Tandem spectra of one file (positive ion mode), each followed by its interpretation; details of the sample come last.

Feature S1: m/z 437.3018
57.034 79 C3H5O+
57.070 96 C4H9+
69.070 103 C5H9+
71.086 58 C5H11+
81.070 51 C6H9+
97.101 177 C7H13+
99.026 42
109.101 38
110.113 37
111.117 90 C8H15+
113.000 740 CH6O4P+
169.026 999 C4H10O5P+
299.851 46
-> C22H46O6P+; most likely C22H45O6P as [M+H]+. No structure assigned. Observed at 9.1 min.
Ranked candidates for C22H45O6P [M+H]+: CCCCCCCCC=CCCCCCCCCOCC(O)COP(=O)(O)OC (in silico) (0.14); CCCCCCCCCCCCCCCCCC1OCC(COP(=O)(O)OC)O1 (in silico) (0.03); none of these (0.83)

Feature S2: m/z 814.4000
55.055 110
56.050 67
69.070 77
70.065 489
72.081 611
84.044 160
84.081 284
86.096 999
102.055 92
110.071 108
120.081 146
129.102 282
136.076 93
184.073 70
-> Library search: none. No formula scored well. Low-mass fragments fit 136.076 C8H10NO+, 129.102 C6H13N2O+, 120.081 C8H10N+, 110.071 C5H8N3+, 102.055 C4H8NO2+, 86.096 C5H12N+, 84.081 C5H10N+, 84.044 C4H6NO+, 72.081 C4H10N+, 70.065 C4H8N+, 69.070 C5H9+, 56.050 C3H6N+, 55.055 C4H7+. Possible markers: 84.081 (lysine or pipecolate immonium), 84.044 (glutamate or glutamine fragment), 70.065 (proline immonium). Observed at 5.8 min.

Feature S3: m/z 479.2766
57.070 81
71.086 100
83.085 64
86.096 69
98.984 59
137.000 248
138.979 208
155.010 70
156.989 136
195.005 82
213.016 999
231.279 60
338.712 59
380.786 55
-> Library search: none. No formula scored well. Low-mass fragments fit 86.096 C5H12N+, 83.085 C6H11+, 71.086 C5H11+, 57.070 C4H9+. Observed at 7.5 min.

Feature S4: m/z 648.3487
57.070 162 C4H9+
71.086 219 C5H11+
81.034 999 C5H5O+
81.070 91 C6H9+
83.086 78 C6H11+
85.101 93 C6H13+
86.096 73 C5H12N+
95.085 203 C7H11+
123.117 59 C9H15+
184.073 417 C5H15NO4P+
268.123 41
463.341 980 C28H47O5+
464.346 82
557.882 49
-> Tentative composition C31H55NO11P+. Observed at 6.7 min.

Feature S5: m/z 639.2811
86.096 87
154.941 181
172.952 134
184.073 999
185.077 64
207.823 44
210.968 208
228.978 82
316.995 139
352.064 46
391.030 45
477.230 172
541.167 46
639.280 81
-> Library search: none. No formula scored well. Losses from the precursor: C6H10O5 to 477.230. Low-mass fragments fit 86.096 C5H12N+. Observed at 6.7 min.

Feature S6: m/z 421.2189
209.079 80 C9H14NaO4+
219.099 999 C11H16NaO3+
247.094 242 C12H16NaO4+
277.104 957 C13H18NaO5+
291.120 218 C14H20NaO5+
295.095 53
403.208 61 C21H32NaO6+
421.215 343 C21H34NaO7+ precursor
-> C21H34NaO7+; most likely C21H34O7 as [M+Na]+. No structure assigned. Observed at 5.4 min.

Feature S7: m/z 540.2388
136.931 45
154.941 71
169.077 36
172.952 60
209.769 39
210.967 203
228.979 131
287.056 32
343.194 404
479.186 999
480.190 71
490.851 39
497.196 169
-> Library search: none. Tentative formulas, best first: C28H39NNaO6S+, score 0.09. Observed at 6.0 min.

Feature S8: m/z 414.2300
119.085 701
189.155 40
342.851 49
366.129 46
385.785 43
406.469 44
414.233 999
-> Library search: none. Tentative formulas, best first: C21H36NO5S+, score 0.25. Low-mass fragments fit 119.085 C9H11+. Observed at 5.8 min.

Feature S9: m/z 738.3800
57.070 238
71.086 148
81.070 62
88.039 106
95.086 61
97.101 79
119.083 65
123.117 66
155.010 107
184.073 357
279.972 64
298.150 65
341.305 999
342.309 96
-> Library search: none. Tentative formulas, best first: C39H57NNaO11+, score 0.20. Low-mass fragments fit 123.117 C9H15+, 97.101 C7H13+, 95.086 C7H11+, 88.039 C3H6NO2+, 81.070 C6H9+, 71.086 C5H11+, 57.070 C4H9+. Observed at 6.6 min.

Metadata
Species: Mus musculus
MS platform: Q Exactive
Preparation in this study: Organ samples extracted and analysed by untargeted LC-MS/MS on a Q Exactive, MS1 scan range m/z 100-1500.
This injection: material: brain; sex: female
Title: ABX 3D Mouse Plates 22-28
MassIVE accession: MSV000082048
